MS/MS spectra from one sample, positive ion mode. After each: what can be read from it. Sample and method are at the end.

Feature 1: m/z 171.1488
High, above 25% of base peak: 171.1491 [precursor],89.0709 [C3H9N2O+ loss of C6H10],72.0446 [C3H6NO+ loss of C6H13N] | Mid, 5-25%: 150.0143,148.9770,130.9678,122.0195,111.0816 [C7H11O+ loss of C2H8N2],109.1022 [C8H13+ loss of CH6N2O],83.0856 [C6H11+ loss of C3H8N2O],67.0550 [C5H7+],55.0546 [C4H7+] | Low, below 5%: 145.1024,126.0560,125.0978,111.0447,107.0865 [C8H11+ loss of CH8N2O],90.0746,86.0971,83.0497,81.0706 [C6H9+ loss of C3H10N2O],69.0705
Annotation: Tentatively 3-Cyclohexyl-1,1-dimethylurea, CN(C)C(=O)NC1CCCCC1 (C9H18N2O, [M+H]+). Estimated probability 0.61. RT 197 s.
Chance of each structure for C9H18N2O [M+H]+: 3-Cyclohexyl-1,1-dimethylurea, CN(C)C(=O)NC1CCCCC1: 0.61; something else: 0.39

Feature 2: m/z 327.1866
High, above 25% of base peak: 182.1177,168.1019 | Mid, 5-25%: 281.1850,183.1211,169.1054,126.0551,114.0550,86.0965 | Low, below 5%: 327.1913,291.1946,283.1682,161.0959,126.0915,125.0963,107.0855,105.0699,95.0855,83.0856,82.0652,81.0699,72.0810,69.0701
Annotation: Low-mass fragments fit 114.0550 C5H8NO2+, 86.0965 C5H12N+. Candidate ion formulas, none certain: C11H27N4O7+ 0.10; C15H27N4O2S+ 0.09. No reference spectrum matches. RT 188 s.

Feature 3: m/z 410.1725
High, above 25% of base peak: 285.1588 [C17H21N2O2+],243.1488 [C15H19N2O+] | Mid, 5-25%: 410.1735 [precursor],286.1625,244.1521,243.1259,126.0220 [C2H8NO3S+],103.0390 [C4H7O3+],86.0965 [C5H12N+],70.0654 [C4H8N+] | Low, below 5%: 267.1760,243.1145,231.1500 [C14H19N2O+],168.1019 [C9H14NO2+],147.1186,125.0962,120.0809 [C8H10N+],109.1014,107.0856,95.0855,81.0699,72.0810 [C4H10N+]
Annotation: Ion formula probably C19H28N3O5S+. Estimated probability 0.58. RT 191 s.

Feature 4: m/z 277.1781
High, above 25% of base peak: 277.1790 [precursor],231.1740 [C16H23O+ loss of CH2O2],213.1637 [C16H21+ loss of CH2O2 + H2O],123.0804 [C8H11O+],121.1012 [C9H13+] | Mid, 5-25%: 259.1683 [C17H23O2+ loss of H2O],232.1775,214.1670,173.1324 [C13H17+],167.1065 [C10H15O2+],157.1010 [C12H13+],149.0961 [C10H13O+],139.1118 [C9H15O+],131.0857 [C10H11+],124.0838,121.0647 [C8H9O+],111.0803 [C7H11O+],109.0648 [C7H9O+],97.0648 [C6H9O+],95.0854 [C7H11+],81.0699 [C6H9+] | Low, below 5%: 93.0699 [C7H9+]
Annotation: Ion formula probably C17H25O3+. This scan alone may not settle the call. Estimated probability 0.79. RT 197 s.

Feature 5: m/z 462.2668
High, above 25% of base peak: 462.2670 [precursor],337.2517 [C24H33O+],319.2413 [C24H31+],227.1430 [C16H19O+],209.1324 [C16H17+],208.0637 [C7H14NO4S+],126.0220 [C2H8NO3S+] | Mid, 5-25%: 338.2550,320.2447,227.1784 [C17H23+],213.1637 [C16H21+],211.1482 [C16H19+],199.1482 [C15H19+],185.1325 [C14H17+],159.1167 [C12H15+],157.1011 [C12H13+],147.1168 [C11H15+],145.1011 [C11H13+],133.1012 [C10H13+],107.0855 [C8H11+],95.0854 [C7H11+],81.0699 [C6H9+]
Annotation: Ion formula probably C26H40NO4S+. Estimated probability 0.64. RT 193 s.

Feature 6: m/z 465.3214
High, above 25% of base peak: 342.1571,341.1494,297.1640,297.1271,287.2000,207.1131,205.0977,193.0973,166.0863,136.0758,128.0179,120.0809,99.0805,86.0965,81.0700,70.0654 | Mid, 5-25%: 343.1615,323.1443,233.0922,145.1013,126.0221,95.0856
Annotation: Low-mass fragments fit 145.1013 C11H13+, 120.0809 C8H10N+, 95.0856 C7H11+, 86.0965 C5H12N+, 81.0700 C6H9+, 70.0654 C4H8N+. Commonly read as 120.0809 (phenylalanine immonium), 86.0965 (leucine or isoleucine immonium), 70.0654 (proline immonium), though other structures fit. No formula scored well. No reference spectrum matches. RT 192 s.

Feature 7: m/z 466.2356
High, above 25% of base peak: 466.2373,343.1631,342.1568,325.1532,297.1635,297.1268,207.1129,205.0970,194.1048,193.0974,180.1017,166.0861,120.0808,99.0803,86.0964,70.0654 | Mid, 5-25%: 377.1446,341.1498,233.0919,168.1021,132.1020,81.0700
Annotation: Low-mass fragments fit 120.0808 C8H10N+, 86.0964 C5H12N+, 81.0700 C6H9+, 70.0654 C4H8N+. Commonly read as 120.0808 (phenylalanine immonium), 86.0964 (leucine or isoleucine immonium), 70.0654 (proline immonium), though other structures fit. No formula scored well. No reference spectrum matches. RT 195 s.

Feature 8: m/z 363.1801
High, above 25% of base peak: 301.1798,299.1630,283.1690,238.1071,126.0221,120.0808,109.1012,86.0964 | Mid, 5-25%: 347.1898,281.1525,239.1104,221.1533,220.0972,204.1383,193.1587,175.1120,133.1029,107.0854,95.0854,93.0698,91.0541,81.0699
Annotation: Mass differences fit CH2O2 + H2O to 299.1630. Low-mass fragments fit 120.0808 C8H10N+, 109.1012 C8H13+, 107.0854 C8H11+, 95.0854 C7H11+, 93.0698 C7H9+, 91.0541 C7H7+, 86.0964 C5H12N+, 81.0699 C6H9+. Commonly read as 120.0808 (phenylalanine immonium), 91.0541 (benzyl or tropylium), 86.0964 (leucine or isoleucine immonium), though other structures fit. No formula scored well. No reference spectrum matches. RT 194 s.

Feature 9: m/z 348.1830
High, above 25% of base peak: 331.1898,223.1691 [C14H23O2+],195.1745 [C13H23O+],167.1066 [C10H15O2+],126.0220 [C2H8NO3S+] | Mid, 5-25%: 313.1794,303.1945,285.1840,267.1736,224.1725,224.0916,205.1588 [C14H21O+],196.1779,149.1325 [C11H17+],149.0962 [C10H13O+],147.0805 [C10H11O+],121.1013 [C9H13+],109.1012 [C8H13+],107.0855 [C8H11+],95.0855 [C7H11+],93.0698 [C7H9+],81.0700 [C6H9+]
Annotation: Ion formula probably C16H30NO5S+. Estimated probability 0.50. RT 192 s.

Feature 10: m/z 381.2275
High, above 25% of base peak: 363.2164 [C21H31O5+ loss of H2O],345.2057 [C21H29O4+ loss of 2 H2O],193.1225 [C12H17O2+],175.1118 [C12H15O+],147.1169 [C11H15+] | Mid, 5-25%: 364.2189,346.2084,327.1948 [C21H27O3+ loss of 3 H2O],301.1506,299.1991 [C20H27O2+ loss of CH6O4],274.0527,228.0475,194.1259,176.1154,157.1013 [C12H13+],148.1203,119.0857 [C9H11+],107.0856 [C8H11+],105.0698 [C8H9+],95.0854 [C7H11+],91.0541 [C7H7+],81.0700 [C6H9+]
Annotation: Ion C21H33O6+, likely [M+H]+ of C21H32O6; structure open. Estimated probability 0.75. RT 189 s.

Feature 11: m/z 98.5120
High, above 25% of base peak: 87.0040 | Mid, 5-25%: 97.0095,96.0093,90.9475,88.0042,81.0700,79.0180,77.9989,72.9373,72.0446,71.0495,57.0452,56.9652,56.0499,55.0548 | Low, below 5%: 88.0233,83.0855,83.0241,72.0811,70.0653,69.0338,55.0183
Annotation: No formula scored well. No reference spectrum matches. RT 193 s.

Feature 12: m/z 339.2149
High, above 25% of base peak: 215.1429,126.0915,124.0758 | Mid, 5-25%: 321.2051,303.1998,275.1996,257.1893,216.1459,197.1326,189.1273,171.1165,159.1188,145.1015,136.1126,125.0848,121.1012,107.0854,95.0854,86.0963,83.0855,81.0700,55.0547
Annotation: Mass differences fit H2O to 321.2051, CH2O2 + H2O to 275.1996. Low-mass fragments fit 145.1015 C11H13+, 136.1126 C9H14N+, 121.1012 C9H13+, 107.0854 C8H11+, 95.0854 C7H11+, 86.0963 C5H12N+, 83.0855 C6H11+, 81.0700 C6H9+, 55.0547 C4H7+. No formula scored well. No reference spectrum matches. RT 196 s.

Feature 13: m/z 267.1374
High, above 25% of base peak: 133.0649 [C9H9O+],107.0491 [C7H7O+] | Mid, 5-25%: 249.1845,189.1638,173.0961 [C12H13O+ loss of C6H6O],159.0803 [C11H11O+],147.0804 [C10H11O+],135.0805 [C9H11O+],133.1011 [C10H13+],121.0648 [C8H9O+],108.0524,107.0855 [C8H11+] | Low, below 5%: 231.1739,211.1116,161.0961,134.0685,119.0855 [C9H11+],109.1011 [C8H13+],105.0698 [C8H9+],95.0855 [C7H11+],93.0699 [C7H9+],81.0699
Annotation: Ion C18H19O2+, likely [M+H]+ of C18H18O2; structure open. Estimated probability 0.75. RT 195 s.
Chance of each structure for C18H18O2 [M+H]+: 4b,5,6,10b,11,12-hexahydrochrysene-2,8-diol, Oc1ccc2c(c1)CCC1c3ccc(O)cc3CCC21: 0.08; Oc1ccc2c(c1)CCC1(C2)Cc2ccc(O)cc2C1: 0.05; Oc1ccc2c(c1)CC1(CC2)Cc2ccc(O)cc2C1: 0.04; something else: 0.83

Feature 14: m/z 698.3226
High, above 25% of base peak: 451.1733,450.1693 | Mid, 5-25%: 698.3213 [precursor],574.2421 [C33H36NO8+],573.2378,452.1704,408.1584,325.1541,303.1701 [C17H23N2O3+],302.1632,301.1536,285.1577,284.1504,283.1432,271.1441,225.1389,180.1020 [C10H14NO2+],120.0809 [C8H10N+],86.0965 [C5H12N+],72.0810 [C4H10N+],70.0654 [C4H8N+] | Low, below 5%: 257.1687 [C13H25N2OS+]
Annotation: Ion C35H48N5O8S+, likely [M+H]+ of C35H47N5O8S; structure open. Estimated probability 0.85. RT 193 s.

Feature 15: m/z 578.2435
High, above 25% of base peak: 463.2706,462.2671,337.2519 [C24H33O+],319.2415 [C24H31+],209.1325 [C16H17+],126.0220 [C2H8NO3S+] | Mid, 5-25%: 338.2547,320.2450,227.1827 [C14H27S+],227.1432 [C16H19O+],225.1642 [C17H21+],213.1638 [C16H21+],211.1483 [C16H19+],208.0637 [C7H14NO4S+],199.1486 [C15H19+],159.1168 [C12H15+],147.1172 [C11H15+],145.1013 [C11H13+],120.0809 [C8H10N+],107.0867 [C8H11+],86.0965 [C5H12N+],70.0654 [C4H8N+]
Annotation: Tentatively 3-Sulfocholyltaurine, CC(CCC(=O)NCCS(=O)(=O)O)C1CCC2C3C(O)CC4CC(OS(=O)(=O)O)CCC4(C)C3CC(O)C12C or a related isomer (C26H45NO10S2, [M+H-H2O]+). Estimated probability 0.52. RT 190 s.
Chance of each structure: 3-Sulfocholyltaurine, CC(CCC(=O)NCCS(=O)(=O)O)C1CCC2C3C(O)CC4CC(OS(=O)(=O)O)CCC4(C)C3CC(O)C12C as [M+H-H2O]+: 0.20; CC(CCC(=O)NCCS(=O)(=O)O)C1CCC2C3C(OS(=O)(=O)O)CC4CC(O)CCC4(C)C3CC(O)C12C as [M+H-H2O]+: 0.07; CC(CCC(=O)NCCS(=O)(=O)O)C1CCC2C3C(O)C=C4CC(OS(=O)(=O)O)CCC4(C)C3CCC12C as [M+H]+: 0.06; something else: 0.67

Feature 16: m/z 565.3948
High, above 25% of base peak: 565.3949 [precursor],86.0964 [C5H12N+],70.0654 [C4H8N+] | Mid, 5-25%: 536.2344,500.2251,463.2803 [C25H39N2O6+],462.2668,337.2512 [C19H33N2O3+],319.2462,215.1416,175.1193 [C6H15N4O2+],159.1163 [C12H15+],158.0925 [C6H12N3O2+],142.0867 [C7H12NO2+],136.0762 [C8H10NO+],126.0221,120.0807 [C8H10N+],116.0710 [C5H10NO2+],115.0878 [C5H11N2O+],107.0865 [C8H11+],84.0807 [C5H10N+],72.0811 [C4H10N+]
Annotation: Likely Arg-CA, CC(CCC(=O)NC(CCCNC(=N)N)C(=O)O)C1CCC2C3C(O)CC4CC(O)CCC4(C)C3CC(O)C12C or a close isomer (C30H52N4O6, [M+H]+). Likely class: Steroids and steroid derivatives. Estimated probability 0.80. RT 196 s.

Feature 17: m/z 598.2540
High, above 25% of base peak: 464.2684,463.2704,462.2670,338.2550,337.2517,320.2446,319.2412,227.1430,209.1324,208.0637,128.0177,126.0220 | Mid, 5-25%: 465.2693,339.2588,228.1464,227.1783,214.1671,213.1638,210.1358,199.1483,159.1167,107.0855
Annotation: Ion formula probably C26H46NO10S2+. What was isolated is the M+2 isotope of that ion. Estimated probability 0.65. RT 189 s.

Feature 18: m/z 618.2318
High, above 25% of base peak: 395.2555,148.0040 | Mid, 5-25%: 538.2803 [C26H45NNaO7S+ loss of SO3],521.2737,520.2707 [C26H43NNaO6S+ loss of H2O4S],503.2638,502.2596,485.2528,484.2490,396.2589,86.0964 [C5H12N+],70.0654 [C4H8N+] | Low, below 5%: 522.2697,413.2665,377.2447,359.2344,337.2517,150.0015,149.0085,136.0759,120.0810,72.0810
Annotation: Tentatively 3-Sulfocholyltaurine, CC(CCC(=O)NCCS(=O)(=O)O)C1CCC2C3C(O)CC4CC(OS(=O)(=O)O)CCC4(C)C3CC(O)C12C or a related isomer (C26H45NO10S2, [M+Na]+). Likely class: Steroids and steroid derivatives. Estimated probability 0.52. RT 189 s.
Chance of each structure for C26H45NO10S2 [M+Na]+: 3-Sulfocholyltaurine, CC(CCC(=O)NCCS(=O)(=O)O)C1CCC2C3C(O)CC4CC(OS(=O)(=O)O)CCC4(C)C3CC(O)C12C: 0.14; CC(CCC(=O)NCCS(=O)(=O)O)C1CCC2C3C(OS(=O)(=O)O)CC4CC(O)CCC4(C)C3CC(O)C12C: 0.09; CC(CCC(=O)NCCS(=O)(=O)O)C1CCC2C3C(OS(=O)(=O)O)C(O)C4CC(O)CCC4(C)C3CCC12C: 0.07; something else: 0.70

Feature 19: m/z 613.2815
High, above 25% of base peak: 480.2778,463.2704,462.2671,337.2518,126.0220 [C2H8NO3S+] | Mid, 5-25%: 516.2988 [C26H46NO7S+ loss of H3NO3S],499.2918,498.2884 [C23H48NO6S2+],481.2812,464.2688,338.2551,320.2447,319.2412,241.1949 [C18H25+],227.1783 [C17H23+],227.1430 [C16H19O+],213.1637 [C16H21+],209.1324,208.0637 [C7H14NO4S+],199.1483 [C15H19+],159.1167 [C12H15+] | Low, below 5%: 211.1483 [C16H19+]
Annotation: Tentatively 3-Sulfocholyltaurine, CC(CCC(=O)NCCS(=O)(=O)O)C1CCC2C3C(O)CC4CC(OS(=O)(=O)O)CCC4(C)C3CC(O)C12C or a related isomer (C26H45NO10S2, [M+NH4]+). Likely class: Steroids and steroid derivatives. Estimated probability 0.52. RT 190 s.
Chance of each structure for C26H45NO10S2 [M+NH4]+: 3-Sulfocholyltaurine, CC(CCC(=O)NCCS(=O)(=O)O)C1CCC2C3C(O)CC4CC(OS(=O)(=O)O)CCC4(C)C3CC(O)C12C: 0.28; CC(CCC(=O)NCCS(=O)(=O)O)C1CCC2C3C(OS(=O)(=O)O)CC4CC(O)CCC4(C)C3CC(O)C12C: 0.14; CC(CCC(=O)NCCS(=O)(=O)O)C1CCC2C3C(O)CC4CC(O)CCC4(C)C3CC(OS(=O)(=O)O)C12C (in silico): 0.03; something else: 0.55

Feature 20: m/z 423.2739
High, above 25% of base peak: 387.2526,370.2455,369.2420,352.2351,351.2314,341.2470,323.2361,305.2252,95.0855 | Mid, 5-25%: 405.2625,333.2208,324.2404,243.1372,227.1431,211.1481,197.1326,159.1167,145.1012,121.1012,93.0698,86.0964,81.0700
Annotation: Mass differences fit H2O to 405.2625, 2 H2O to 387.2526, 3 H2O to 369.2420. Low-mass fragments fit 159.1167 C12H15+, 145.1012 C11H13+, 121.1012 C9H13+, 95.0855 C7H11+, 93.0698 C7H9+, 86.0964 C5H12N+, 81.0700 C6H9+. Commonly read as 86.0964 (leucine or isoleucine immonium), though other structures fit. No formula scored well. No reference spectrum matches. RT 197 s.

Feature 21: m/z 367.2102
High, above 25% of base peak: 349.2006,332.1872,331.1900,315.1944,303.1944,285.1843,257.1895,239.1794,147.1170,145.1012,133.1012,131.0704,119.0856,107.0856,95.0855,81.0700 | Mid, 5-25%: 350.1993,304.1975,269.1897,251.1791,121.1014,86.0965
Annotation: Mass differences fit H2O to 349.2006, 2 H2O to 331.1900, CH2O2 + H2O to 303.1944. Low-mass fragments fit 147.1170 C11H15+, 145.1012 C11H13+, 133.1012 C10H13+, 121.1014 C9H13+, 119.0856 C9H11+, 107.0856 C8H11+, 95.0855 C7H11+, 86.0965 C5H12N+, 81.0700 C6H9+. Commonly read as 86.0965 (leucine or isoleucine immonium), though other structures fit. No formula scored well. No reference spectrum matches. RT 189 s.

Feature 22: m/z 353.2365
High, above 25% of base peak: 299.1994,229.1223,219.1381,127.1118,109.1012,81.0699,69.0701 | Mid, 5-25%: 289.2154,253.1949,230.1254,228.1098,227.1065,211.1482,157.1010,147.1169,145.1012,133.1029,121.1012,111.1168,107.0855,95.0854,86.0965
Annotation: Low-mass fragments fit 147.1169 C11H15+, 145.1012 C11H13+, 121.1012 C9H13+, 111.1168 C8H15+, 109.1012 C8H13+, 107.0855 C8H11+, 95.0854 C7H11+, 86.0965 C5H12N+, 81.0699 C6H9+, 69.0701 C5H9+. Commonly read as 86.0965 (leucine or isoleucine immonium), though other structures fit. No formula scored well. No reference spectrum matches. RT 190 s.

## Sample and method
Species: Mus musculus
Acquired on: Q-Exactive
Preparation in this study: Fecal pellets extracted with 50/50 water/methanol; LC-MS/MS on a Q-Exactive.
Setting: On counter
Cage: 3
Material: feces
Time: collection 9
Medium: high-fat diet
Extract: 50/50 water/methanol
Latitude and longitude as deposited: 32.84 N, 117.26 W
Genotype: LDLR knockout
Treatment: room air control
Dose: 8 weeks
Dataset: Mouse Fecal Metabolites
